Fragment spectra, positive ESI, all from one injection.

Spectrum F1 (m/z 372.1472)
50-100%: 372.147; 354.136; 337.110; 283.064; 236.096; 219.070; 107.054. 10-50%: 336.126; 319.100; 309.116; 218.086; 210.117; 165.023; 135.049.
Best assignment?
Losses from the precursor: H2O to 354.136, H2O + NH3 to 337.110, 2 H2O to 336.126. Tentative formulas, best first: C17H26NO6S+ 0.49. tR 3.6 min.

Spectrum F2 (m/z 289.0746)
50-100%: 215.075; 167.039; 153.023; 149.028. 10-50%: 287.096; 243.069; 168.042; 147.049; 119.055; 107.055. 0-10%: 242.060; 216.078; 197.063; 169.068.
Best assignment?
Losses from the precursor: CH2O2 to 243.069, C2H2O3 to 215.075. Tentative formulas, best first: C12H17O6S+ 0.27. tR 3.9 min.

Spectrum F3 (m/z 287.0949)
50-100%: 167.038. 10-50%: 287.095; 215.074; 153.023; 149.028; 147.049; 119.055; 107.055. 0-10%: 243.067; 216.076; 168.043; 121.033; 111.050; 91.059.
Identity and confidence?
Tentative formulas, best first: C13H19O5S+ 0.13. tR 3.9 min.

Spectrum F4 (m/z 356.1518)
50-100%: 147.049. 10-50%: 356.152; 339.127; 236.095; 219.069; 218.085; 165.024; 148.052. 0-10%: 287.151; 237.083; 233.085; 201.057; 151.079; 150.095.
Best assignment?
C20H22NO5+; most likely C20H21NO5 as [M+H]+. No structure assigned. tR 4.1 min.

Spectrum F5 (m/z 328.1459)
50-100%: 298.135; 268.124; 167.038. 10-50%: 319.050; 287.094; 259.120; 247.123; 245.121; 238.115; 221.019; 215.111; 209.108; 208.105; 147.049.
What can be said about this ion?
Losses from the precursor: CH2O to 298.135, C2H4O2 to 268.124. tR 5.4 min.

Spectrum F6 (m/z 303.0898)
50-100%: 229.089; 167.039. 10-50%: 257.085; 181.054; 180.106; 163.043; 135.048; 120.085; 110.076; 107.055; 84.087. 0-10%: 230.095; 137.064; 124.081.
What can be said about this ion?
C16H15O6+; most likely C16H14O6 as [M+H]+. No structure assigned. Much of the strong signal is not assigned to this ion. tR 3.7 min.

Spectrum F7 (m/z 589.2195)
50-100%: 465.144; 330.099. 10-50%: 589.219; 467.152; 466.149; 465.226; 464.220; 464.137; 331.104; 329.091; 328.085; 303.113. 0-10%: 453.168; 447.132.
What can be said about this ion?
Tentative formulas, best first: C32H33N2O9+ 0.17. tR 4.8 min.

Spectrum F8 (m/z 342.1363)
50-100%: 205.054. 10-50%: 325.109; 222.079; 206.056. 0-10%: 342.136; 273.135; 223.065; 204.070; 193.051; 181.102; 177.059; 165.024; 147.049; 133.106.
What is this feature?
Likely O=C1CC(c2ccc(O)cc2)Oc2cc(O)c(C3CCCN3)c(O)c21 (C19H19NO5, [M+H]+). Likely class: Flavonoids. tR 3.9 min.
Annotated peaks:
  181.102 C14H13+
  222.079 C11H12NO4+
  325.109 C19H17O5+ loss of NH3
  342.136 C19H20NO5+ (precursor)
Possible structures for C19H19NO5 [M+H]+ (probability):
  O=C1CC(c2ccc(O)cc2)Oc2cc(O)c(C3CCCN3)c(O)c21 75%
  other 25%

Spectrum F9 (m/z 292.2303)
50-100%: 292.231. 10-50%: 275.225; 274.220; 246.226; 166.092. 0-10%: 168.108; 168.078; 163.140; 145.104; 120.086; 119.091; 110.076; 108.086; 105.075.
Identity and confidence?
Best ion formula, uncertain: C18H30NO2+. tR 4.5 min.

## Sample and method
Source: Mus musculus
Acquired on: impact
Study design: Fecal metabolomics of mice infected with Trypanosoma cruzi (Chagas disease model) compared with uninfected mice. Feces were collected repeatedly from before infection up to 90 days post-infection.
Extract: 50% methanol
Latitude and longitude as deposited: 32.84 N, 117.26 W
Time: day 17 post-infection
Material: feces
Infection phase: post
Health: healthy
Method: LC-MS C18 positive ESI, maXis Impact
Treatment: uninfected control
Tags: Chagas, fecal, Trypanosoma cruzi
